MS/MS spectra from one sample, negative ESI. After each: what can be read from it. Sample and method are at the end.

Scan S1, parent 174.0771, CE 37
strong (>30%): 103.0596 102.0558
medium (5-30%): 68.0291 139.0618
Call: Ion C7H12NO4-, likely [M-H]- of C7H13NO4; structure open. Some main peaks are unassigned, so the spectrum may be mixed. Retention time: 12.6 min.

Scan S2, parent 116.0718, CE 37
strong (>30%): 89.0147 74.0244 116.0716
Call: Ion formula probably C5H10NO2-. May be an in-source fragment. The spectrum may be mixed. Retention time: 12.9 min.

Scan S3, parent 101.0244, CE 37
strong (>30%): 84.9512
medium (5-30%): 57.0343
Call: Ion C4H5O3-, likely [M-H]- of C4H6O3; structure open. The spectrum may be mixed. Retention time: 13.3 min.

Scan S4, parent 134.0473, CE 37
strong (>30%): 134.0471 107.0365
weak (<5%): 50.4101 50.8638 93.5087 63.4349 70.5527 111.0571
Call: Composition C5H4N5-; not identified further. A better scan would help confirm this. Retention time: 13.4 min.
Peaks:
- m/z 107.0365 C4H3N4- (loss of HCN)
- m/z 134.0471 precursor

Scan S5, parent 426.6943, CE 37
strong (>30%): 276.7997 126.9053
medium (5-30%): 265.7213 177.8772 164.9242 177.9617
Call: Likely inorganic or metal-containing ion. Retention time: 13.7 min.

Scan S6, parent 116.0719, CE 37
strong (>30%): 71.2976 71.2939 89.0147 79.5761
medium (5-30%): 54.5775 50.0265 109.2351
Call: Ion formula probably C5H10NO2-. May be an in-source fragment. Some main peaks are unassigned, so the spectrum may be mixed. The spectrum may be mixed. Retention time: 13.7 min.

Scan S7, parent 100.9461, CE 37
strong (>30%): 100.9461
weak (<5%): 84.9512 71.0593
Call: Likely inorganic or metal-containing ion. Retention time: 14.0 min.

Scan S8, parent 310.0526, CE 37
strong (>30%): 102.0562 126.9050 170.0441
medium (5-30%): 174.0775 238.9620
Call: No annotation. Retention time: 14.1 min.

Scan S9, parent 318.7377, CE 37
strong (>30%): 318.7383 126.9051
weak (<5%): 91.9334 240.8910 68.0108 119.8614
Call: Likely inorganic or metal-containing ion. Retention time: 14.3 min.

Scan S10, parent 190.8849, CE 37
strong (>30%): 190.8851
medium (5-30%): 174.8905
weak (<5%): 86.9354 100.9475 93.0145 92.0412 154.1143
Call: Likely inorganic or metal-containing ion. Retention time: 14.3 min.

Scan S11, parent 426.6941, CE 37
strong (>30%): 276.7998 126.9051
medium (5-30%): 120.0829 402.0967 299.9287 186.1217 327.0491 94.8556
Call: Likely inorganic or metal-containing ion. Retention time: 14.5 min.

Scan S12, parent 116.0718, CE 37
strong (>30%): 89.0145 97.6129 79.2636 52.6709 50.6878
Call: Ion formula probably C5H10NO2-. May be an in-source fragment. Some main peaks are unassigned, so the spectrum may be mixed. The spectrum may be mixed. Retention time: 14.6 min.

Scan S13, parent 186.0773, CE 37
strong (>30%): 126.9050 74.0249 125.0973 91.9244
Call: Ion formula probably C8H12NO4-. Some main peaks are unassigned, so the spectrum may be mixed. Retention time: 14.7 min.

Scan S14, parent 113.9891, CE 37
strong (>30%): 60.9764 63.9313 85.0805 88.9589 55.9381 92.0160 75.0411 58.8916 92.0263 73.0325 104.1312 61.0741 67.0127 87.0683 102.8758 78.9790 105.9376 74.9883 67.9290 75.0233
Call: Ion formula probably C2F3O2-. What was isolated is the M+1 isotope of that ion. Retention time: 14.7 min.

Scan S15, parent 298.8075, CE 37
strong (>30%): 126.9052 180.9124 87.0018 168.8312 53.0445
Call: Likely inorganic or metal-containing ion. Retention time: 14.9 min.

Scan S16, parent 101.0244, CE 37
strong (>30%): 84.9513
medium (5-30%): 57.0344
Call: Ion C4H5O3-, likely [M-H]- of C4H6O3; structure open. The spectrum may be mixed. Retention time: 14.9 min.

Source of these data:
Sample origin: Mus musculus
Acquired on: Thermo Q Exactive Plus Orbitrap
Time: 60 min after glutamine
Genotype: wild type
Material: primary hepatocytes
Treatment: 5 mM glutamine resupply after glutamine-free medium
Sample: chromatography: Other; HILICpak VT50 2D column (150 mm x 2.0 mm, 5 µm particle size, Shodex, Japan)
Study: GLS2KO vs WT mouse hepatocytes
Repository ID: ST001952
